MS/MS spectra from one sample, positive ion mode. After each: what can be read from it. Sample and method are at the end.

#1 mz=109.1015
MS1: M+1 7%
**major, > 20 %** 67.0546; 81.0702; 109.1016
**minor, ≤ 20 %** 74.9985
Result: Fragments: 81.0702 C6H9+, 67.0546 C5H7+. Ion formula probably C8H13+. Confidence 0.80. RT = 1075 s Energy setting: 40.

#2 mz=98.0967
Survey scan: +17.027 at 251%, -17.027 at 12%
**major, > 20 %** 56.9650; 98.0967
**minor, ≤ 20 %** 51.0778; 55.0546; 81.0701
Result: Fragments: 81.0701 C6H9+, 55.0546 C4H7+. Ion formula C6H12N+; adduct and structure open. RT = 1083 s Energy setting: 40.

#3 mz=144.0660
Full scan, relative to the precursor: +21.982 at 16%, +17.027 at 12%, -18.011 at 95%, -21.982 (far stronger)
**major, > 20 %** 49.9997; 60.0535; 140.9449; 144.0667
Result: Ion formula probably C6H10NO3+. RT = 1058 s Energy setting: 40.

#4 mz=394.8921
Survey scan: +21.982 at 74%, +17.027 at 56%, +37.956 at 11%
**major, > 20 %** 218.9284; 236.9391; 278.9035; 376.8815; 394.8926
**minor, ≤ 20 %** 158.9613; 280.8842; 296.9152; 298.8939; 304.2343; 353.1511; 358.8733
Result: Likely inorganic or metal-containing ion. Confidence 0.80. RT = 1063 s Energy setting: 40.

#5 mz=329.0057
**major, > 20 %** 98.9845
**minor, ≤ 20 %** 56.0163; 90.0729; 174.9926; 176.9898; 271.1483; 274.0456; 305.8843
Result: Ion formula C9H19Cl3O4P+; adduct and structure open. Likely class: Organic phosphoric acids and derivatives. The selected precursor is its M+2 isotope peak. Confidence 0.95. RT = 1068 s Energy setting: 40.

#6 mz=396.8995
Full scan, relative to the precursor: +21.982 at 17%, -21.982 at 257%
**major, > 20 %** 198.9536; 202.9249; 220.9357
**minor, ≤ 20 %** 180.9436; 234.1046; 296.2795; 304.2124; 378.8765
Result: Likely inorganic or metal-containing ion. Confidence 0.80. RT = 1084 s Energy setting: 40.

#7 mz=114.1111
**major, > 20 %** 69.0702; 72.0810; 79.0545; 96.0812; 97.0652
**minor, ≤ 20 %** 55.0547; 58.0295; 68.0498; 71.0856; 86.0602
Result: Likely formula C6H12N2 ([M+H]+, ion C6H13N2+). The selected precursor is its M+1 isotope peak. Confidence 0.83. The spectrum may be mixed. RT = 1064 s Energy setting: 40.

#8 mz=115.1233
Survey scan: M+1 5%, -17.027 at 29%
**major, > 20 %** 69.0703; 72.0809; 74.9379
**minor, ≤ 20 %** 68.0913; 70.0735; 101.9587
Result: Assigned ions: 72.0809 C4H10N+, 69.0703 C5H9+. Likely formula C6H14N2 ([M+H]+, ion C6H15N2+). Confidence 0.76. RT = 1087 s Energy setting: 40.

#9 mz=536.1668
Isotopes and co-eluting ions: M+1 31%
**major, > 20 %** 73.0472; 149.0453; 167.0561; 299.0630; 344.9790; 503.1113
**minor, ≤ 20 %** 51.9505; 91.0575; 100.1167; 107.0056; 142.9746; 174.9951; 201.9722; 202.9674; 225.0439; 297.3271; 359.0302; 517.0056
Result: Likely siloxane background ion. A better scan would help confirm this. Confidence 0.93. RT = 1068 s Energy setting: 40.

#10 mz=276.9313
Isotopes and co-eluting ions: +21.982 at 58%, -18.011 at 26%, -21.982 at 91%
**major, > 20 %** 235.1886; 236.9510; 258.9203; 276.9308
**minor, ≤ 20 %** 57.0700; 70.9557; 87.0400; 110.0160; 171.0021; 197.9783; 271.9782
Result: Likely inorganic or metal-containing ion. Confidence 0.80. RT = 1060 s Energy setting: 40.

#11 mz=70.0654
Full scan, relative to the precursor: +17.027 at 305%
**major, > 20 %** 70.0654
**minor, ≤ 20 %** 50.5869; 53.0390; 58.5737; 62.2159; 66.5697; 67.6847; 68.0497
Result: Ion formula C4H8N+; adduct and structure open. RT = 1086 s Energy setting: 40.

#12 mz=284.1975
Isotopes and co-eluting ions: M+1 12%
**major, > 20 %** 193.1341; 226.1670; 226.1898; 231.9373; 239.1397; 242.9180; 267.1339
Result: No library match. No confident formula. Mass differences fit C2H7N to 239.1397, C3H9NO2 to 193.1341. RT = 1055 s Energy setting: 40.

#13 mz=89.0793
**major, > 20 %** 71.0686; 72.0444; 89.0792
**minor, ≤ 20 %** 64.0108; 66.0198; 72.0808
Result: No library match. No confident formula. Mass differences fit H2O to 71.0686. The spectrum may be mixed. RT = 1084 s Energy setting: 40.

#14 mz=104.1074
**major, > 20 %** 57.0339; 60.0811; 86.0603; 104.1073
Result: Assigned ions: 60.0811 C3H10N+, 57.0339 C3H5O+. Ion formula C5H14NO+; adduct and structure open. Confidence 0.92. The spectrum may be mixed. RT = 1066 s Energy setting: 40.

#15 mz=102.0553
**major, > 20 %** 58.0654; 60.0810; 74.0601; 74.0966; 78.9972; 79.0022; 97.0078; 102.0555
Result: Fragment formulas: 74.0601 C3H8NO+, 58.0654 C3H8N+. Likely formula C4H7NO2 ([M+H]+, ion C4H8NO2+). The spectrum may be mixed. RT = 1072 s Energy setting: 40.

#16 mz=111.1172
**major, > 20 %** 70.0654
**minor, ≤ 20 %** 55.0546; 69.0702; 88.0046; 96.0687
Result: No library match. No confident formula. Small ions: 69.0702 C5H9+, 55.0546 C4H7+. The spectrum may be mixed. RT = 1061 s Energy setting: 40.

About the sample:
Instrument: Thermo Q Exactive HF-X Orbitrap
Preparation in this study: Serum extracted with 10 volumes ice-cold 80% methanol with 13C6-hippuric acid internal standard; HILIC (SeQuant ZIC-pHILIC) LC-MS on Q Exactive HF-X, full MS with polarity switching; pooled QC with data-dependent MS/MS.
Sample metadata: method: positive ion data-dependent MS/MS; run type: pooled QC; chromatography: HILIC; SeQuant ZIC- pHILIC (150 x 2.1mm,5um); material: Blood (serum)
Data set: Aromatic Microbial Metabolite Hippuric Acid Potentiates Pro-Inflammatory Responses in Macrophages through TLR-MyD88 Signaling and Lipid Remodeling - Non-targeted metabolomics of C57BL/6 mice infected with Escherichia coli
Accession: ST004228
